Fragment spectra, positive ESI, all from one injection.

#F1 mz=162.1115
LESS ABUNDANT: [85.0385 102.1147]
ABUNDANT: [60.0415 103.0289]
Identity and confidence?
Tentative composition C7H16NO3+. A better scan would help confirm this. Some main peaks are unassigned, so the spectrum may be mixed. RT 1.9 min.

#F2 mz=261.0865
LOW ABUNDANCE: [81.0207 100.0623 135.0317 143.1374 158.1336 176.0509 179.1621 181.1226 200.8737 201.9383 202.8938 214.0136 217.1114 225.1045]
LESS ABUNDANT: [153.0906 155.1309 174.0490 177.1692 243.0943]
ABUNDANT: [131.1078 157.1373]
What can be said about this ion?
Composition C8H18N2NaO4S+; not identified further. A better scan would help confirm this. Some main peaks are unassigned, so the spectrum may be mixed. RT 1.8 min.

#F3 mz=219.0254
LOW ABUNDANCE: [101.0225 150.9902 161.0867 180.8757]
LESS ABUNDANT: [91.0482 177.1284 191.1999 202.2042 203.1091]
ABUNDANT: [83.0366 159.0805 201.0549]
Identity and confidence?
Likely inorganic or metal-containing ion. A better scan would help confirm this. Estimated probability 0.76. RT 1.9 min.

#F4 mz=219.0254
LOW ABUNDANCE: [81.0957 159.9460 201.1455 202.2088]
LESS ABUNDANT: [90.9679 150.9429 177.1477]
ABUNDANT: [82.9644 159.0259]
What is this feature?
Likely inorganic or metal-containing ion. A better scan would help confirm this. Estimated probability 0.77. RT 1.8 min.

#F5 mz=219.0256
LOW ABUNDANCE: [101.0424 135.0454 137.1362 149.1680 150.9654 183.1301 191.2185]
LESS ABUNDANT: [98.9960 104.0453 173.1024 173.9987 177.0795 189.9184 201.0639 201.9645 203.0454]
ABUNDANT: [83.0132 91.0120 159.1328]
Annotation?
Likely inorganic or metal-containing ion. A better scan would help confirm this. Estimated probability 0.78. RT 1.9 min.

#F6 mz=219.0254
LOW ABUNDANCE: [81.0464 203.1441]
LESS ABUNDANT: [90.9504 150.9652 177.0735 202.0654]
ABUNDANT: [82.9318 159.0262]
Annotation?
Likely inorganic or metal-containing ion. A better scan would help confirm this. Estimated probability 0.78. RT 1.8 min.

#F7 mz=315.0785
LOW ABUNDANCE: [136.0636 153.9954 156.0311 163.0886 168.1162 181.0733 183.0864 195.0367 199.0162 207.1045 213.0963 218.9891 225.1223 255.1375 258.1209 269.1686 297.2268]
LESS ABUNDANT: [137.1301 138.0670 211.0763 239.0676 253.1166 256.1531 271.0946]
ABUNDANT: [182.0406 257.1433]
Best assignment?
Tentative composition C10H16N2NaO8+. A better scan would help confirm this. Some main peaks are unassigned, so the spectrum may be mixed. RT 1.9 min.

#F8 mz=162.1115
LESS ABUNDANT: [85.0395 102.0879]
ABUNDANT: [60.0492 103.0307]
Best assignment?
Composition C7H16NO3+; not identified further. A better scan would help confirm this. Some main peaks are unassigned, so the spectrum may be mixed. RT 1.9 min.

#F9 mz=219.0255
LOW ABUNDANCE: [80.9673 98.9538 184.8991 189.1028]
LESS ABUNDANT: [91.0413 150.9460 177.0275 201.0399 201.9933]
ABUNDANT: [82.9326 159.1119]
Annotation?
Likely inorganic or metal-containing ion. A better scan would help confirm this. Estimated probability 0.76. RT 1.8 min.

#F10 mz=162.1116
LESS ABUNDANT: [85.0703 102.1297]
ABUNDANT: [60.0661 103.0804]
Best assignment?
Tentative composition C7H16NO3+. A better scan would help confirm this. Some main peaks are unassigned, so the spectrum may be mixed. RT 1.9 min.

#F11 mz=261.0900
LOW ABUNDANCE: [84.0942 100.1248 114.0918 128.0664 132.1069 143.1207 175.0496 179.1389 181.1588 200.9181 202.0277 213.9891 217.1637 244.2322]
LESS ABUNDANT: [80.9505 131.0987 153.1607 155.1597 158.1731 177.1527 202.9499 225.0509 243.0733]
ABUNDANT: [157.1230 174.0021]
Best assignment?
Tentative composition C8H18N2NaO4S+. A better scan would help confirm this. Some main peaks are unassigned, so the spectrum may be mixed. RT 1.9 min.

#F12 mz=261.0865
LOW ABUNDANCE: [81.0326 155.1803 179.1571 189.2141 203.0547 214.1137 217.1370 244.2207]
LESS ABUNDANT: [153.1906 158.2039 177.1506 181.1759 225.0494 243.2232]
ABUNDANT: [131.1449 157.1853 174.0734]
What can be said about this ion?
Composition C8H18N2NaO4S+; not identified further. A better scan would help confirm this. Some main peaks are unassigned, so the spectrum may be mixed. RT 1.9 min.

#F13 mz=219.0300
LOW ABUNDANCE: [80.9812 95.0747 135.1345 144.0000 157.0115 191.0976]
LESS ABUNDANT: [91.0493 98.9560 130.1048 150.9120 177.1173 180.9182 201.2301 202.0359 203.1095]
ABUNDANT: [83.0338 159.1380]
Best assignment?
Likely inorganic or metal-containing ion. A better scan would help confirm this. Estimated probability 0.78. RT 1.9 min.

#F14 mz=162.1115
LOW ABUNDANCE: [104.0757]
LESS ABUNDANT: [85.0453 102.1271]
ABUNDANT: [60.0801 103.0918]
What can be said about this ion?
Tentative composition C7H16NO3+. A better scan would help confirm this. Estimated probability 0.67. RT 1.9 min.
Fragment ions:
  m/z 60.0801 C3H10N+ (C4H6O3 lost)

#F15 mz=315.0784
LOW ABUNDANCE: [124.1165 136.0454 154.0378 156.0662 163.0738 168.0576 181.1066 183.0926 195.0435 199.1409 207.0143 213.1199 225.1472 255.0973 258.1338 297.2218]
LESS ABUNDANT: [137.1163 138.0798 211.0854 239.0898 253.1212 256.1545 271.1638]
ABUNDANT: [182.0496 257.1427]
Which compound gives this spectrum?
Composition C10H16N2NaO8+; not identified further. A better scan would help confirm this. Some main peaks are unassigned, so the spectrum may be mixed. RT 1.9 min.

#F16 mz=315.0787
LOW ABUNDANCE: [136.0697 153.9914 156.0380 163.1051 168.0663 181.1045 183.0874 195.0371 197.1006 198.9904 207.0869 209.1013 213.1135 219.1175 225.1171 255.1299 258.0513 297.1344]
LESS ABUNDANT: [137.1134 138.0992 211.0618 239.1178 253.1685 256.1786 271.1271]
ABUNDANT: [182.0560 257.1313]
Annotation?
Tentative composition C10H16N2NaO8+. A better scan would help confirm this. Some main peaks are unassigned, so the spectrum may be mixed. RT 1.9 min.

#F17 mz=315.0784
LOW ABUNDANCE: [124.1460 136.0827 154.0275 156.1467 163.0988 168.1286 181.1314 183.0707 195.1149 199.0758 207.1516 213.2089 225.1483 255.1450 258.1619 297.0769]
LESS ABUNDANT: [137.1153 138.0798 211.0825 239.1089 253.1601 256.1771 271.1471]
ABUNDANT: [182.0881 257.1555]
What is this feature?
Composition C10H16N2NaO8+; not identified further. A better scan would help confirm this. Some main peaks are unassigned, so the spectrum may be mixed. RT 1.9 min.

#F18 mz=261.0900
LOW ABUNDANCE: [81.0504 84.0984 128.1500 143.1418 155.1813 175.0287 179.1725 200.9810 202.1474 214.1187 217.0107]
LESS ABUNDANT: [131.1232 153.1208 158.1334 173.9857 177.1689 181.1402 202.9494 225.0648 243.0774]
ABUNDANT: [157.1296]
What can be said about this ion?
Tentative composition C8H18N2NaO4S+. A better scan would help confirm this. RT 1.9 min.

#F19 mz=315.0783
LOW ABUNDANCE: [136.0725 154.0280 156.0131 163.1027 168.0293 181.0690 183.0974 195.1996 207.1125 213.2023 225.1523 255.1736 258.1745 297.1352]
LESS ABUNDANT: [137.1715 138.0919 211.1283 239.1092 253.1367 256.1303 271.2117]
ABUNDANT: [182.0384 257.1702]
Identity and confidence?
Tentative composition C10H16N2NaO8+. A better scan would help confirm this. Some main peaks are unassigned, so the spectrum may be mixed. RT 1.9 min.

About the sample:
Mass spectrometer: LTQ Orbitrap Velos (Thermo Scientific)
Preparation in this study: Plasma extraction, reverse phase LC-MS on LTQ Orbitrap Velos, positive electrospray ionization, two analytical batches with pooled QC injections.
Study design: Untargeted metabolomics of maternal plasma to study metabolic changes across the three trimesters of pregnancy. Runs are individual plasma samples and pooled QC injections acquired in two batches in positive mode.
Run type: pooled QC
Project: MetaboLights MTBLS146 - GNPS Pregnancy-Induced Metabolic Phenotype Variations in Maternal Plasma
Tags: Homo sapiens
